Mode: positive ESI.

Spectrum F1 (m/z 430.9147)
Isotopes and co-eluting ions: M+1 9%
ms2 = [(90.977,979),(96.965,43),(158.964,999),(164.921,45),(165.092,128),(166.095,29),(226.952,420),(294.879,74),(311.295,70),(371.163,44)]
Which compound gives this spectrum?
Probably not a sample metabolite as such: salt cluster ion, C6H6O12Na7+. Estimated probability 0.84. Eluted at 578 s. Energy setting: 27.5.

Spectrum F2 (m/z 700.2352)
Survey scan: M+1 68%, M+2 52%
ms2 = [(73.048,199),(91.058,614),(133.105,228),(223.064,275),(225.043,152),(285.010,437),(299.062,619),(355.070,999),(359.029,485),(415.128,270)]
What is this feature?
Reads as siloxane background ion. Estimated probability 0.95. Eluted at 569 s. Energy setting: 27.5.

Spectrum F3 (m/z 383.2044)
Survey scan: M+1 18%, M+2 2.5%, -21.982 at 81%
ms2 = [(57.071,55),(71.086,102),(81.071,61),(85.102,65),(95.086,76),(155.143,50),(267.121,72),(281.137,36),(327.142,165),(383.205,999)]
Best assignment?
Tentatively Tributyl citrate, CCCCOC(=O)CC(O)(CC(=O)OCCCC)C(=O)OCCCC (C18H32O7, [M+Na]+). Class: Carboxylic acids and derivatives. Estimated probability 0.57. Eluted at 568 s. Energy setting: 27.5.
Structure candidates for C18H32O7 [M+Na]+, most likely first: Tributyl citrate, CCCCOC(=O)CC(O)(CC(=O)OCCCC)C(=O)OCCCC (57%); tris(2-methylpropyl) 2-hydroxypropane-1,2,3-tricarboxylate, CC(C)COC(=O)CC(O)(CC(=O)OCC(C)C)C(=O)OCC(C)C (16%); other (27%)
Annotated peaks: 57.071: C4H9+; 71.086: C5H11+; 81.071: C6H9+; 85.102: C6H13+; 95.086: C7H11+; 155.143: C10H19O+; 267.121: C12H20NaO5+; 281.137: C13H22NaO5+; 327.142: C14H24NaO7+; 383.205: precursor

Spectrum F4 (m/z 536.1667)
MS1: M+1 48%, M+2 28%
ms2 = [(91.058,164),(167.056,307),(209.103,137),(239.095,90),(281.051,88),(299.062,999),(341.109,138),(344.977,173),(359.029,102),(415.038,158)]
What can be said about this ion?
Reads as siloxane background ion. Estimated probability 0.95. Eluted at 573 s. Energy setting: 27.5.

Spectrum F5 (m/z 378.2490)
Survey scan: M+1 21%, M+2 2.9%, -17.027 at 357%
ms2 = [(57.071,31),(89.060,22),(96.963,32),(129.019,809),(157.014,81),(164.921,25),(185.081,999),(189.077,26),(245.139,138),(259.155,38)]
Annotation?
[M+NH4]+ of C18H32O7, probably Tributyl citrate, CCCCOC(=O)CC(O)(CC(=O)OCCCC)C(=O)OCCCC. Class: Carboxylic acids and derivatives. Estimated probability 0.73. Eluted at 583 s. Energy setting: 27.5.
Structure candidates for C18H32O7 [M+NH4]+, most likely first: Tributyl citrate, CCCCOC(=O)CC(O)(CC(=O)OCCCC)C(=O)OCCCC (73%); tris(2-methylpropyl) 2-hydroxypropane-1,2,3-tricarboxylate, CC(C)COC(=O)CC(O)(CC(=O)OCC(C)C)C(=O)OCC(C)C (5%); dibutyl 2-(1-butylperoxyethenyl)-2-hydroxybutanedioate, C=C(OOCCCC)C(O)(CC(=O)OCCCC)C(=O)OCCCC (3%); other (19%)
Annotated peaks: 129.019: C5H5O4+; 157.014: C6H5O5+; 185.081: C9H13O4+; 245.139: C12H21O5+ from *C(O)(CC(=O)OCCCC)C(=O)OCCCC

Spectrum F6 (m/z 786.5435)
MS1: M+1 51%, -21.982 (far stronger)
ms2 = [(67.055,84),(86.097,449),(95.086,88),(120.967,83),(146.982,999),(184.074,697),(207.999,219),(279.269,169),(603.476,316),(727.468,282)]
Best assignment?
Ion formula probably C44H78NNaO7P+. Estimated probability 0.74. Eluted at 575 s. Energy setting: 27.5.
Annotated peaks: 67.055: C5H7+; 86.097: C5H12N+; 95.086: C7H11+; 146.982: C2H5NaO4P+; 207.999: C3H8NNaO6P+; 279.269: C19H35O+; 727.468: C41H69NaO7P+

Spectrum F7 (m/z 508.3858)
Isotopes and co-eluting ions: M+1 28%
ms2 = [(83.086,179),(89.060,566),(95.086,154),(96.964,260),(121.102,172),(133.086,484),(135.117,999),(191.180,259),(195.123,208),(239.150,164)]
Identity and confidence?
C26H54NO8+; most likely C26H50O8 as [M+NH4]+. No structure assigned. Estimated probability 0.77. Eluted at 581 s. Energy setting: 27.5.
Annotated peaks: 83.086: C6H11+; 89.060: C4H9O2+; 95.086: C7H11+; 121.102: C9H13+; 133.086: C6H13O3+; 135.117: C10H15+; 191.180: C14H23+; 195.123: C8H19O5+; 239.150: C10H23O6+

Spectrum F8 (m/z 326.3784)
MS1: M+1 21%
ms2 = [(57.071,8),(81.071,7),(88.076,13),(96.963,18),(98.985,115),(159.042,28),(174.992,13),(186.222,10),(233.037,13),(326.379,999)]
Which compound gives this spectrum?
Ion formula probably C22H48N+. Eluted at 567 s. Energy setting: 27.5.

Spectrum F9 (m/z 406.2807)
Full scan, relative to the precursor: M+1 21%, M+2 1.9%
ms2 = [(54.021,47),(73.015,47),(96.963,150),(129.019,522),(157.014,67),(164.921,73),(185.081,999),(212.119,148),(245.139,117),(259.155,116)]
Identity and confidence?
Tentatively CCCCCCOC(=O)C(O)(CC(=O)OCCCC)CC(=O)OCCCC or a related isomer (C20H36O7, [M+NH4]+). Class: Carboxylic acids and derivatives. Estimated probability 0.52. Eluted at 577 s. Energy setting: 27.5.
Structure candidates for C20H36O7 [M+NH4]+, most likely first: CCCCCCOC(=O)C(O)(CC(=O)OCCCC)CC(=O)OCCCC (41%); CCCCCCOC(=O)CC(O)(CC(=O)OCCCC)C(=O)OCCCC (in silico) (7%); other (52%)
Annotated peaks: 129.019: C5H5O4+; 157.014: C6H5O5+; 185.081: C9H13O4+; 245.139: C12H21O5+; 259.155: C13H23O5+

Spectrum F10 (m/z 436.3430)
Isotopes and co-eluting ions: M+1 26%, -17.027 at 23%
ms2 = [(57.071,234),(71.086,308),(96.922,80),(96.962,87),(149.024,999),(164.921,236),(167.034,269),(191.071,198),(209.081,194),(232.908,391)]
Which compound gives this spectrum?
Tentatively Diisononyl phthalate, CC(C)CCCCCCOC(=O)c1ccccc1C(=O)OCCCCCCC(C)C or a related isomer (C26H42O4, [M+NH4]+). Estimated probability 0.68. Eluted at 577 s. Energy setting: 27.5.
Structure candidates for C26H42O4 [M+NH4]+, most likely first: Diisononyl phthalate, CC(C)CCCCCCOC(=O)c1ccccc1C(=O)OCCCCCCC(C)C (27%); 3-O-pentadecyl 1-O-propyl benzene-1,3-dicarboxylate, CCCCCCCCCCCCCCCOC(=O)c1cccc(C(=O)OCCC)c1 (3%); Dinonyl phthalate, CCCCCCCCCOC(=O)c1ccccc1C(=O)OCCCCCCCCC (3%); Octyl decyl phthalate, CCCCCCCCCCOC(=O)c1ccccc1C(=O)OCCCCCCCC (3%); other (64%)
Annotated peaks: 57.071: C4H9+; 71.086: C5H11+; 149.024: C8H5O3+; 167.034: C8H7O4+; 191.071: C11H11O3+; 209.081: C11H13O4+

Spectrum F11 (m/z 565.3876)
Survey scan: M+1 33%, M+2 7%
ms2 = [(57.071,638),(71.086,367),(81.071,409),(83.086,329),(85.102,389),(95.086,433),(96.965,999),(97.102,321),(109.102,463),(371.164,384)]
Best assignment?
Ion formula C31H58KO6+; adduct and structure open. Class: Glycerolipids. This ion alone may not settle the call. Estimated probability 0.98. Eluted at 571 s. Energy setting: 27.5.
Annotated peaks: 57.071: C4H9+; 71.086: C5H11+; 81.071: C6H9+; 83.086: C6H11+; 85.102: C6H13+; 95.086: C7H11+; 97.102: C7H13+; 109.102: C8H13+

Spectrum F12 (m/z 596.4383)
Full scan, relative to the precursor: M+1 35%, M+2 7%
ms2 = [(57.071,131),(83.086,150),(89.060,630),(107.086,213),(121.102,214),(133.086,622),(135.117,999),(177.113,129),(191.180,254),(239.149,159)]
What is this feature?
Ion formula probably C30H62NO10+. Estimated probability 0.52. Eluted at 578 s. Energy setting: 27.5.
Annotated peaks: 57.071: C4H9+; 83.086: C6H11+; 89.060: C4H9O2+; 107.086: C8H11+; 121.102: C9H13+; 133.086: C6H13O3+; 135.117: C10H15+; 177.113: C8H17O4+; 191.180: C14H23+; 239.149: C10H23O6+

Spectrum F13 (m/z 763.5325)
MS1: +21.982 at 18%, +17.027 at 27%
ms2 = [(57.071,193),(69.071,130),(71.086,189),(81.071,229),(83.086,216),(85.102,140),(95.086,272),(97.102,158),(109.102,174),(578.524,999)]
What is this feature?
Ion formula probably C40H77NO10P+. What was isolated is the M+1 isotope of that ion. Estimated probability 0.85. Eluted at 571 s. Energy setting: 27.5.

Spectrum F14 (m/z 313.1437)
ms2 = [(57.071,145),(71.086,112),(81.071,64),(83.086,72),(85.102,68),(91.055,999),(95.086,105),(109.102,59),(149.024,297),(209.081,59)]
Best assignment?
Likely Benzyl butyl phthalate, CCCCOC(=O)c1ccccc1C(=O)OCc1ccccc1 or a close isomer (C19H20O4, [M+H]+). Estimated probability 0.87. The spectrum may be mixed. Eluted at 567 s. Energy setting: 27.5.
Structure candidates for C19H20O4 [M+H]+, most likely first: Benzyl butyl phthalate, CCCCOC(=O)c1ccccc1C(=O)OCc1ccccc1 (87%); other (13%)
Annotated peaks: 57.071: C4H9+; 71.086: C5H11+; 81.071: C6H9+; 83.086: C6H11+; 85.102: C6H13+; 91.055: C7H7+; 95.086: C7H11+; 109.102: C8H13+; 149.024: C8H5O3+; 209.081: C11H13O4+

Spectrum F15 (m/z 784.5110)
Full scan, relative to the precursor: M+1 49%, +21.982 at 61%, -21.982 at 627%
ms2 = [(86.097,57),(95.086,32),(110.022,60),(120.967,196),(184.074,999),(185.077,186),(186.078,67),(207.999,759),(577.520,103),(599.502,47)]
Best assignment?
Ion formula probably C40H76NNaO10P+. Estimated probability 0.67. Eluted at 570 s. Energy setting: 27.5.
Annotated peaks: 86.097: C5H12N+; 110.022: C3H5NNaO2+; 207.999: C3H8NNaO6P+; 599.502: C37H68NaO4+

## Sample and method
Sample origin: Homo sapiens
Acquired on: Thermo Q Exactive Orbitrap
Preparation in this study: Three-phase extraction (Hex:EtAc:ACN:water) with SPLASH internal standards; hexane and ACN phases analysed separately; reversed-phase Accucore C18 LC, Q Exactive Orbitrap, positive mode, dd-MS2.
Clinical group: healthy
Material: adipose tissue
Extract: acetonitrile phase (polar lipids)
Sample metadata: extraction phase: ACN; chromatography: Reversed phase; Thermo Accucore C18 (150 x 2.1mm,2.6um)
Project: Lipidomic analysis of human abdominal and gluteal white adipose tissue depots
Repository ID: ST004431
